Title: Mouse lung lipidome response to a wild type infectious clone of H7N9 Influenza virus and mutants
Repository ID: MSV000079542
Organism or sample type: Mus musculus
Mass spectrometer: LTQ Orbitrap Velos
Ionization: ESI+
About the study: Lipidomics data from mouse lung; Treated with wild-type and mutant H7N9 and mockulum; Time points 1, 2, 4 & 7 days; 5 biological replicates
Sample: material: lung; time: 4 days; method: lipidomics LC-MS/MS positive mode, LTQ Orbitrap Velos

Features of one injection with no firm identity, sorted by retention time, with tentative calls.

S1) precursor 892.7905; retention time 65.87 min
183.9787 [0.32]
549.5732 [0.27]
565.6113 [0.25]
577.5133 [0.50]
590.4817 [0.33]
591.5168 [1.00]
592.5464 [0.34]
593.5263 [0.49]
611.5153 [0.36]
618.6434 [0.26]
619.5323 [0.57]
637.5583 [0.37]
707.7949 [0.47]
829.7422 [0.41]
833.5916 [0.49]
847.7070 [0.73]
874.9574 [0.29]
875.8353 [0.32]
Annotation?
Best ion formula, uncertain: C55H106NO7+.

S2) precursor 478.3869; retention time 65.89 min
96.9488 [0.17]
97.0648 [0.19] <C6H9O+>
99.0954 [0.14]
100.1118 [1.00] <C6H14N+>
102.0360 [0.12]
109.1002 [0.17] <C8H13+>
127.1119 [0.13] <C8H15O+>
149.0240 [0.16]
383.4209 [0.14]
391.0782 [0.13]
458.9233 [0.15]
Best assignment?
Best ion formula, uncertain: C29H52NO4+.

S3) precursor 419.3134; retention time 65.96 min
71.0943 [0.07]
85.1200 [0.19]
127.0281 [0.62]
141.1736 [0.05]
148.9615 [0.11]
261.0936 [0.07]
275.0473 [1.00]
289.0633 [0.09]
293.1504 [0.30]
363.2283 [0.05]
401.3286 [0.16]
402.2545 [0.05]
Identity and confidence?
Composition C26H43O4+; not identified further. This scan alone may not settle the call. Much of the strong signal is not assigned to this ion.

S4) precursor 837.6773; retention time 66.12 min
146.9811 [0.13] <C2H5NaO4P+>
654.6129 [1.00]
778.6049 [0.38] <C44H86NNaO6P+ loss of C3H9N>
Identity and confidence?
Probably SM 42:1;O2, C47H95N2O6P, as [M+Na]+.

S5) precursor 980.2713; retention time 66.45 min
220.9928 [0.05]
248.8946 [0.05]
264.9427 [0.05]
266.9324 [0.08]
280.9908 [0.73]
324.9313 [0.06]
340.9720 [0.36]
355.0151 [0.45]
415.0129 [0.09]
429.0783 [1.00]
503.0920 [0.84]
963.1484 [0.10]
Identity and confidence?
Reads as siloxane background ion. This scan alone may not settle the call.

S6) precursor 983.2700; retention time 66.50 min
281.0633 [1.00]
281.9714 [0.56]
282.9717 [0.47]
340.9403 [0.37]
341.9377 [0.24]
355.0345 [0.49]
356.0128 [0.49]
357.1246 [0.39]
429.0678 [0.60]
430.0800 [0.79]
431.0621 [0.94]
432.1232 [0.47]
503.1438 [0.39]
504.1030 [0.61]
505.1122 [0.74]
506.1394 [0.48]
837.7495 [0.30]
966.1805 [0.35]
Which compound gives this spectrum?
Reads as siloxane background ion. This scan alone may not settle the call.

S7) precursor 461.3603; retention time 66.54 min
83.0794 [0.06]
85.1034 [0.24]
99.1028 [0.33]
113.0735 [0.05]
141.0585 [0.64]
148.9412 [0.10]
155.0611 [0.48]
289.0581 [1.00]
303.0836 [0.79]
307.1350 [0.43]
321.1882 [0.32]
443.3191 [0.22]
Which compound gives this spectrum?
Composition C29H49O4+; not identified further. This scan alone may not settle the call. Much of the strong signal is not assigned to this ion.

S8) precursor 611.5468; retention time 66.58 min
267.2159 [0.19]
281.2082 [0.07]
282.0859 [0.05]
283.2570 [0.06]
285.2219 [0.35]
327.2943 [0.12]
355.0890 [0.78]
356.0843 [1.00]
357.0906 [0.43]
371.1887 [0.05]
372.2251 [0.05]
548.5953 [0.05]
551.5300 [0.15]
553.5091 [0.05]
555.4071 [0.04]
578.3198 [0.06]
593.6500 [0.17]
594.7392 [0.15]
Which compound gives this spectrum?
Reads as siloxane background ion. This scan alone may not settle the call.

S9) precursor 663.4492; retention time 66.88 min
439.2012 [0.13] <C26H32O4P+>
495.2637 [1.00] <C30H40O4P+>
551.3258 [0.64] <C34H48O4P+>
607.3888 [0.16] <C38H56O4P+ loss of C4H8>
Identity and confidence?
[M+H]+ of C42H63O4P, probably Tris(2,4-di-tert-butylphenyl)phosphate, CC(C)(C)c1ccc(OP(=O)(Oc2ccc(C(C)(C)C)cc2C(C)(C)C)Oc2ccc(C(C)(C)C)cc2C(C)(C)C)c(C(C)(C)C)c1. Class: Organic phosphoric acids and derivatives.
Candidates for C42H63O4P [M+H]+, with the chance of each: Tris(2,4-di-tert-butylphenyl)phosphate, CC(C)(C)c1ccc(OP(=O)(Oc2ccc(C(C)(C)C)cc2C(C)(C)C)Oc2ccc(C(C)(C)C)cc2C(C)(C)C)c(C(C)(C)C)c1 80%; tris(3,5-ditert-butylphenyl) phosphate, CC(C)(C)c1cc(OP(=O)(Oc2cc(C(C)(C)C)cc(C(C)(C)C)c2)Oc2cc(C(C)(C)C)cc(C(C)(C)C)c2)cc(C(C)(C)C)c1 4%; other 16%

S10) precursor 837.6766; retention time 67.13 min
146.9811 [0.13] <C2H5NaO4P+>
654.6127 [1.00] <C42H81NNaO2+>
778.6047 [0.38] <C44H86NNaO6P+ loss of C3H9N>
Identity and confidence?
Probably SM 42:1;O2, C47H95N2O6P, as [M+Na]+.

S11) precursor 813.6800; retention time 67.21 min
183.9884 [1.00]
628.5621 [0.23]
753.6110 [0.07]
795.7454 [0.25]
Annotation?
Best ion formula, uncertain: C47H94N2O6P+. This scan alone may not settle the call.

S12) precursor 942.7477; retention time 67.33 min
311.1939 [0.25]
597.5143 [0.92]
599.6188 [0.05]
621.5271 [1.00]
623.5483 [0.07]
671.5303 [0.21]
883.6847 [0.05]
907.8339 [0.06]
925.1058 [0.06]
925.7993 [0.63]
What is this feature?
Best ion formula, uncertain: C61H100NO6+.

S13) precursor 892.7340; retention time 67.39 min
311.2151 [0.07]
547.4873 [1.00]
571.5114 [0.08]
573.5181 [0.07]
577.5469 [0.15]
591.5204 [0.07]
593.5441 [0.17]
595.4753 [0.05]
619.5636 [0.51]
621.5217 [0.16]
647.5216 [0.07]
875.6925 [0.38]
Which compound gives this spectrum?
Composition C57H98NO6+; not identified further.

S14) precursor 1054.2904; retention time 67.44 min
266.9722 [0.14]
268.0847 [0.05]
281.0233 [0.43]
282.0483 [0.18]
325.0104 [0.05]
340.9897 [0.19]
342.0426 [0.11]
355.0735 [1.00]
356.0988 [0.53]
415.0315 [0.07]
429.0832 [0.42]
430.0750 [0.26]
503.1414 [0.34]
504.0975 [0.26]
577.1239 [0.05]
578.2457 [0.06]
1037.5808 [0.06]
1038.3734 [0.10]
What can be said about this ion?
Reads as siloxane background ion. This scan alone may not settle the call.

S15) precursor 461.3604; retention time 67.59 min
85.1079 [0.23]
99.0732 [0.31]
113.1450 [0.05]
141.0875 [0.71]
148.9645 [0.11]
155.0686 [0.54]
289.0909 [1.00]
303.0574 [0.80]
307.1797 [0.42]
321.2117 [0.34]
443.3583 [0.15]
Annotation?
Best ion formula, uncertain: C29H49O4+. This scan alone may not settle the call. Much of the strong signal is not assigned to this ion.

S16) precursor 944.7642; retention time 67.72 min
311.2682 [0.05]
337.2726 [0.04] <C21H37O3+>
599.5623 [1.00] <C40H73NO2+•>
601.5901 [0.05] <C41H77O2+>
623.5806 [0.22]
625.5977 [0.04]
647.5900 [0.27]
909.8362 [0.05]
927.8438 [0.65]
Which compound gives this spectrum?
Best ion formula, uncertain: C61H102NO6+. This scan alone may not settle the call.

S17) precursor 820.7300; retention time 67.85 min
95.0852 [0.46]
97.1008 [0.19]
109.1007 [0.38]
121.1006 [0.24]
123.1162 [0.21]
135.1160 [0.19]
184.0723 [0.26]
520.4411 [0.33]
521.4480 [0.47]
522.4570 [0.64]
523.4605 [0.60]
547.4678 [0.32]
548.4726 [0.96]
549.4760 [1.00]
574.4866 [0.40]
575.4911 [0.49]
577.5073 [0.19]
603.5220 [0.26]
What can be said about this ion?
Best ion formula, uncertain: C51H98NO6+. This scan alone may not settle the call.

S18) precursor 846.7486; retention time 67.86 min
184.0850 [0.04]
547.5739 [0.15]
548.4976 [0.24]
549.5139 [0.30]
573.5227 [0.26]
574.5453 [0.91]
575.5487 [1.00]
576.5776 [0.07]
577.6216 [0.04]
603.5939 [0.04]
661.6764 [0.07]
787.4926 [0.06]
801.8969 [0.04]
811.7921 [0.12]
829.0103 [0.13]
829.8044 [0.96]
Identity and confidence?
Best ion formula, uncertain: C53H100NO6+.

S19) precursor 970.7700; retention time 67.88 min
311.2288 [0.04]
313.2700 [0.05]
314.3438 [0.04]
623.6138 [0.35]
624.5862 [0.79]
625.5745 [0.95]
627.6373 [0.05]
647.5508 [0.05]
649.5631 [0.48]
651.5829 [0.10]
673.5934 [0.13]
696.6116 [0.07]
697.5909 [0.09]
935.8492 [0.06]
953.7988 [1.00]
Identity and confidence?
Composition C63H102NO6+; not identified further. The selected precursor is its M+2 isotope peak.

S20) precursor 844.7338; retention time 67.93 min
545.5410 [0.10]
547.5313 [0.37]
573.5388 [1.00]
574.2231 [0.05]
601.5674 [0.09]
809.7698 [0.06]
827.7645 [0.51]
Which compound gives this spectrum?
Composition C53H98NO6+; not identified further. This scan alone may not settle the call. Much of the strong signal is not assigned to this ion.

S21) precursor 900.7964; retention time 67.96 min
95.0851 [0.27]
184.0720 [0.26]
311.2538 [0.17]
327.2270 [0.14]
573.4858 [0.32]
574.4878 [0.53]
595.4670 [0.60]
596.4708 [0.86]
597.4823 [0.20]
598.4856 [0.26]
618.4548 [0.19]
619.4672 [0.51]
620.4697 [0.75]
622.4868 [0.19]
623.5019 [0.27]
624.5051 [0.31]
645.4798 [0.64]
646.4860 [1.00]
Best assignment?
Best ion formula, uncertain: C57H106NO6+.

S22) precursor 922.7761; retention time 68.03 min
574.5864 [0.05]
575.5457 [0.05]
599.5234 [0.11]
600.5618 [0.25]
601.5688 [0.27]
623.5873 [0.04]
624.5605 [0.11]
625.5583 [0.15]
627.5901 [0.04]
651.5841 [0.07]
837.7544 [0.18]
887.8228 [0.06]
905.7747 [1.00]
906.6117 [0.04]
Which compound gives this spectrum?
Best ion formula, uncertain: C59H104NO6+. This scan alone may not settle the call.

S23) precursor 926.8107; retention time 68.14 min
596.6426 [0.05]
600.6011 [0.07]
620.5858 [0.05]
621.4943 [0.36] <C37H67NO6+•>
622.5278 [0.70] <C42H70O3+•>
623.4618 [0.05]
624.6097 [0.09]
642.6058 [0.04]
643.6240 [0.05]
644.5323 [0.09]
645.5850 [0.43]
646.5155 [1.00] <C40H70O6+•>
647.4886 [0.06]
648.5938 [0.09]
670.6218 [0.05]
671.5919 [0.04] <C44H79O4+>
672.5813 [0.11]
908.8053 [0.17] <C59H106NO5+ loss of H2O>
What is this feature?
Best ion formula, uncertain: C59H108NO6+.

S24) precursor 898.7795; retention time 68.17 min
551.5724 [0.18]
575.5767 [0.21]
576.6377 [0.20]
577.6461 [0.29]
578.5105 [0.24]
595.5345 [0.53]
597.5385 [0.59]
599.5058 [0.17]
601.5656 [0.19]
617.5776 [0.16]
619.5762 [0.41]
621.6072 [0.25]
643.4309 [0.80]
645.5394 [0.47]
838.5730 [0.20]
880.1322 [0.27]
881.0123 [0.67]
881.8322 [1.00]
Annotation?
Best ion formula, uncertain: C57H104NO6+.

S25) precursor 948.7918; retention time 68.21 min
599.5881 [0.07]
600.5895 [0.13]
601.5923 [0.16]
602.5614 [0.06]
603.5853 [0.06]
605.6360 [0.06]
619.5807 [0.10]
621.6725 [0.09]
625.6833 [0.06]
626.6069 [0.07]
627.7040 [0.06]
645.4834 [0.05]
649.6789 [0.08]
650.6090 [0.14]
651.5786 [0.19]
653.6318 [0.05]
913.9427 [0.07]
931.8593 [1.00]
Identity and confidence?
Composition C59H107NNaO6+; not identified further. This ion alone may not settle the call. Much of the strong signal is not assigned to this ion.
